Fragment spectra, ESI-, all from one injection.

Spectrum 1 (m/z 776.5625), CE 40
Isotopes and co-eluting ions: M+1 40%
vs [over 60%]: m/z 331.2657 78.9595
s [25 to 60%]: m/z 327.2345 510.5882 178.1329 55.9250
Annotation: Ion formula probably C45H79NO7P-. Class: Glycerophospholipids. Estimated probability 0.79. tR 998 s.
Peak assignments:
  78.9595 O3P-
  327.2345 C22H31O2-
  331.2657 C22H35O2-

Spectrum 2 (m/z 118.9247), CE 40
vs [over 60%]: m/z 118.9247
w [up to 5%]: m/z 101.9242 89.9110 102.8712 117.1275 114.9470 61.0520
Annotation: Reads as inorganic or metal-containing ion. Estimated probability 0.65. tR 1001 s.

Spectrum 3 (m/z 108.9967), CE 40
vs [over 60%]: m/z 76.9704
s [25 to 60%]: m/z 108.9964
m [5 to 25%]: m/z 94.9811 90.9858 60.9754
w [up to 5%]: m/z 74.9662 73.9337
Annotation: C2H5O3S-; most likely C2H6O3S as [M-H]-. No structure assigned. This scan alone may not settle the call. Estimated probability 0.81. tR 1000 s.
Peak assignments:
  60.9754 CHOS- (loss of CH4O2)
  76.9704 CHO2S- (loss of CH4O)
  90.9858 C2H3O2S- (loss of H2O)
  94.9811 CH3O3S- (loss of CH2)
  108.9964 C2H5O3S- (precursor)
Structure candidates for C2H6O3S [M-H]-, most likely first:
  C=S(=O)(O)OC: 18%
  Methyl methanesulfonate, COS(C)(=O)=O: 4%
  not listed: 78%

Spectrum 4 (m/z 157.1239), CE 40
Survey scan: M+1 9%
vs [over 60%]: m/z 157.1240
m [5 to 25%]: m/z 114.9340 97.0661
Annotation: C9H17O2-; most likely C9H18O2 as [M-H]-. No structure assigned. tR 997 s.

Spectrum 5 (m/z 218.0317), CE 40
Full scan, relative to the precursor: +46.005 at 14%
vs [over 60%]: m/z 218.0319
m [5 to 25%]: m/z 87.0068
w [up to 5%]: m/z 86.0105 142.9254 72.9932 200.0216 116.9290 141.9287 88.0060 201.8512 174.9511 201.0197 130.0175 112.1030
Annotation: Reads as inorganic or metal-containing ion. This scan alone may not settle the call. Estimated probability 0.78. tR 997 s.

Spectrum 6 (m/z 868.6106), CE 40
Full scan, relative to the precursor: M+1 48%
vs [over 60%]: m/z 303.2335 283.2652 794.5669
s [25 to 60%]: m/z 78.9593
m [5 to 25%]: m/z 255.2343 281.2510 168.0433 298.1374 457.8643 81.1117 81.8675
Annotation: Probably PC 38:4, C46H84NO8P, as [M+CH3COO]-. Estimated probability 0.71. tR 996 s.
Peak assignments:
  78.9593 O3P-
  168.0433 C4H11NO4P-
  255.2343 C16H31O2-
  283.2652 C18H35O2-
  303.2335 C20H31O2-

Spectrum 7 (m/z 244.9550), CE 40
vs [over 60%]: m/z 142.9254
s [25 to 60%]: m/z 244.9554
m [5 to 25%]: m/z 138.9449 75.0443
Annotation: Reads as inorganic or metal-containing ion. This scan alone may not settle the call. Estimated probability 0.78. tR 995 s.

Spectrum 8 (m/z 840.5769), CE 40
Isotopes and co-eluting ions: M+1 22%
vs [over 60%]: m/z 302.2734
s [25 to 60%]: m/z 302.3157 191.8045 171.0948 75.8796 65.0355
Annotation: Composition C46H83NO10P-; not identified further. This scan alone may not settle the call. Much of the strong signal is not assigned to this ion. tR 998 s.

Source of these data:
Organism: Mus musculus
Acquired on: Thermo Q Exactive HF hybrid Orbitrap
Sample: genotype: Shank3b knockout; material: anterior cingulate cortex; sample source: Anterior Cingulate Cortex; chromatography: Reversed phase; Thermo Hypersil GOLD aQ (100 x 2.1mm,1.9um); treatment: KO
Title: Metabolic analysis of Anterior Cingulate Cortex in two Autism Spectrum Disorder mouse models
